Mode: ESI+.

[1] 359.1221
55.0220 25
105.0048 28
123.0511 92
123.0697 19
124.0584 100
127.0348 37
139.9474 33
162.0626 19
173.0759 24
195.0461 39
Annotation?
Ion formula probably C22H16N4Na+. This ion alone may not settle the call. Much of the strong signal is not assigned to this ion. RT = 67 s

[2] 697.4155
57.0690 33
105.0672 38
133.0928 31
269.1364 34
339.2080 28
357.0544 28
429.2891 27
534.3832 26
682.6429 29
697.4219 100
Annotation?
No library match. No confident formula. By mass alone: 57.0690 C4H9+. RT = 195 s

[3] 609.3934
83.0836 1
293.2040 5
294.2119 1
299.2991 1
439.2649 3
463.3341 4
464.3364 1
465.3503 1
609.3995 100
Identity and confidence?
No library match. No confident formula. Neutral losses: C6H10O4 to 463.3341. By mass alone: 83.0836 C6H11+. RT = 169 s

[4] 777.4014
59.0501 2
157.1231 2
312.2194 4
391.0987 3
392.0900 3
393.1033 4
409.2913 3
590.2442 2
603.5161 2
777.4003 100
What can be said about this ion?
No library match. No confident formula. By mass alone: 157.1231 C9H17O2+, 59.0501 C3H7O+. RT = 180 s

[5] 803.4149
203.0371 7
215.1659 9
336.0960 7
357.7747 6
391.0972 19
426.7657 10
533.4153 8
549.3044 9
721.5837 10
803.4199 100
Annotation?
Ion formula probably C41H64NaO14+. RT = 183 s.
Annotated peaks: 803.4199 precursor; 203.0371 C4H11O9+

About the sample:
Organism or sample type: Antarctic bacteria
Acquired on: Agilent QTOF
Sample: treatment: untreated control; medium: M1
Project: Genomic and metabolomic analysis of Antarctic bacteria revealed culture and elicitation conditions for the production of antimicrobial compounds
